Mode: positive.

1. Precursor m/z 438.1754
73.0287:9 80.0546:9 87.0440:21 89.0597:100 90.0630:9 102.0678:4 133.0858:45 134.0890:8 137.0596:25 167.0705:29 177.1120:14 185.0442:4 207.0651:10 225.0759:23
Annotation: Ion formula probably C21H28NO9+. Another ion of the same compound would help confirm this. Confidence 0.78. Retention 143 s.
Assigned peaks: 73.0287 C3H5O2+; 87.0440 C4H7O2+; 89.0597 C4H9O2+; 133.0858 C6H13O3+; 137.0596 C8H9O2+; 167.0705 C9H11O3+; 177.1120 C8H17O4+; 207.0651 C11H11O4+; 225.0759 C11H13O5+

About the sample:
Source given for the study: environmental samples
MS platform: Q Exactive
Preparation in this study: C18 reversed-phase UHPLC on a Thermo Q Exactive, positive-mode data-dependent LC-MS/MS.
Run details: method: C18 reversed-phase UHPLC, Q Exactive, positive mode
Title: EMP 500 Metabolomics
Keywords: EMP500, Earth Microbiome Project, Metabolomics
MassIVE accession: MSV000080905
